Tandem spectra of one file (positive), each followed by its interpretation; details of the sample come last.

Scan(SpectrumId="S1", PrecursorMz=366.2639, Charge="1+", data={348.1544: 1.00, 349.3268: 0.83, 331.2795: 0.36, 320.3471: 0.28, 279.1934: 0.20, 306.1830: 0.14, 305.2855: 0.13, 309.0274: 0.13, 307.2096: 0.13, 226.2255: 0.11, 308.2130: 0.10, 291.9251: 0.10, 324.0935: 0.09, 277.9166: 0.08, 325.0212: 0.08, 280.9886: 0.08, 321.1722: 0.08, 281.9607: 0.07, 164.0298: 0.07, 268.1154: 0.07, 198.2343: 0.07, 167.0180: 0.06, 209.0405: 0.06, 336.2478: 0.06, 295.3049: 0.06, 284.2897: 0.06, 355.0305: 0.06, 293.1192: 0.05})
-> Best ion formula, uncertain: C21H36NO4+. Much of the strong signal is not assigned to this ion. Retention 12.5 min.

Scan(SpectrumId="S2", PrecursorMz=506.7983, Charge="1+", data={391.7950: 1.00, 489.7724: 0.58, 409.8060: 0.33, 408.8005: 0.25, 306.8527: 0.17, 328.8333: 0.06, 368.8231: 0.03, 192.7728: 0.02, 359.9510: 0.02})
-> Likely inorganic or metal-containing ion. Retention 0.2 min.

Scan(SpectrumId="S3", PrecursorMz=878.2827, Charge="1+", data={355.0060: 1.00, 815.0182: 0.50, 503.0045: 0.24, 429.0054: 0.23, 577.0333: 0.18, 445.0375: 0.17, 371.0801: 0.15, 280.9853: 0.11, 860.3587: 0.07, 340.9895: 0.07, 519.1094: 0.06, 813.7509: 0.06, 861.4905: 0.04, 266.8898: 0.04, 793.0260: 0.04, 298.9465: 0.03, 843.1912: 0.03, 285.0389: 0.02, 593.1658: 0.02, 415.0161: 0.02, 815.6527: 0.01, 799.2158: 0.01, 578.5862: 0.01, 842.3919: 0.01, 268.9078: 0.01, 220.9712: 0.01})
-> Likely siloxane background ion. This scan alone may not settle the call. Retention 19.7 min.

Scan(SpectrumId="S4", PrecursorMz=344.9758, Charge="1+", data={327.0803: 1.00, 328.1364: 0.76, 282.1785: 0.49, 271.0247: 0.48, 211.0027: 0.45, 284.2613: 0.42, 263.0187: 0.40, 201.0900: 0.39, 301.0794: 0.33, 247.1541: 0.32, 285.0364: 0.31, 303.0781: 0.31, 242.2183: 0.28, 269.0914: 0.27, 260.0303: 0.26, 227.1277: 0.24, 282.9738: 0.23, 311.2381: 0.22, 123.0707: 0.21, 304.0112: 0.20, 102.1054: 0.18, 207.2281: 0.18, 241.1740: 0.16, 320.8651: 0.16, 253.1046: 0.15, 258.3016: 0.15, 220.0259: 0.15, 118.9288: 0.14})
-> Formula: undetermined. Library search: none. Retention 18.6 min.

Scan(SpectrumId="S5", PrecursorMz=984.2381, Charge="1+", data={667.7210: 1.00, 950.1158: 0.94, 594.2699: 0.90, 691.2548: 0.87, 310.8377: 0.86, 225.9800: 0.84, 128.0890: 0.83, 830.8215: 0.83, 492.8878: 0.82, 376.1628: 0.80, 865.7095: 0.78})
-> Likely siloxane background ion. This scan alone may not settle the call. Retention 21.9 min.

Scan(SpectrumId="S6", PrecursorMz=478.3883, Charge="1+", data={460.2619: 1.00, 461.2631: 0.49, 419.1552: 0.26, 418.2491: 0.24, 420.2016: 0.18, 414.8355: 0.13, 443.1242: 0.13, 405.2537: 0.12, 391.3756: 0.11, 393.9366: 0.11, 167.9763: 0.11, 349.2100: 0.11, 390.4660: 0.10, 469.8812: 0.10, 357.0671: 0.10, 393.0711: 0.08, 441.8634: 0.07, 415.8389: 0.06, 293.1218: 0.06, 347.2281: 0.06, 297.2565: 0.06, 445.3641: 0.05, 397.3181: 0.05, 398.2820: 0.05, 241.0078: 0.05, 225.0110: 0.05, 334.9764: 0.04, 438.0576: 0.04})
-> Best ion formula, uncertain: C29H52NO4+. Much of the strong signal is not assigned to this ion. Retention 23.2 min.

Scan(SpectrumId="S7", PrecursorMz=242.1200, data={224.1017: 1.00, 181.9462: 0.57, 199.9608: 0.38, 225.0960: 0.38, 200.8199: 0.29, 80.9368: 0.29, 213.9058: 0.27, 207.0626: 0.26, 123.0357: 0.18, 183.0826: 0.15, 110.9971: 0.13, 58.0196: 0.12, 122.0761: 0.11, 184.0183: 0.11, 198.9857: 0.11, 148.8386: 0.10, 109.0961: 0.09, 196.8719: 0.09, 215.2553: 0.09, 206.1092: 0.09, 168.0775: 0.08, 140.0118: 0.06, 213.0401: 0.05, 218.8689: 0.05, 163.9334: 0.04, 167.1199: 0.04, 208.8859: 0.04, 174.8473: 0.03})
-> Best ion formula, uncertain: C12H20NO2S+. Much of the strong signal is not assigned to this ion. Retention 16.9 min.

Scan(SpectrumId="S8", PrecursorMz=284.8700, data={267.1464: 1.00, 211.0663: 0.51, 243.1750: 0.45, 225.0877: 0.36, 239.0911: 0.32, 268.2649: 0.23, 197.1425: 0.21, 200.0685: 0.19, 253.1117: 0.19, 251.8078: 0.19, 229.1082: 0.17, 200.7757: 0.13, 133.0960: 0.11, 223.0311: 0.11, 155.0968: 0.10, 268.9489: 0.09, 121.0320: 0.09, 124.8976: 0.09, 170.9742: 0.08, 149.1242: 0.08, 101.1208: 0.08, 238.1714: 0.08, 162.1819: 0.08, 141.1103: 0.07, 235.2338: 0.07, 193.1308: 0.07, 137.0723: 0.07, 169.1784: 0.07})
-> Likely inorganic or metal-containing ion. This scan alone may not settle the call. Retention 10.1 min.

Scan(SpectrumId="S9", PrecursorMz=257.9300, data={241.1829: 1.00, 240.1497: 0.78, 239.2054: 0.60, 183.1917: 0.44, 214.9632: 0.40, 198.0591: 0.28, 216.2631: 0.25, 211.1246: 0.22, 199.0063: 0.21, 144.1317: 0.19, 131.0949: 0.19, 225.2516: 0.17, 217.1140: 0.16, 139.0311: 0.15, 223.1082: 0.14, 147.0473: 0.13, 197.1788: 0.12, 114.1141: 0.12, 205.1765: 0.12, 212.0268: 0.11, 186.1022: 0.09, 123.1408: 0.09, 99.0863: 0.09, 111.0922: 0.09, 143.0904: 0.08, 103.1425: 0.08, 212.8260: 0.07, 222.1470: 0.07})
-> Formula: undetermined. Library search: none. Retention 17.4 min.

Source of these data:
Acquired on: LTQ Velos ETD
Run type: blank
Method: LC-MS/MS lipidomics, positive mode
Project: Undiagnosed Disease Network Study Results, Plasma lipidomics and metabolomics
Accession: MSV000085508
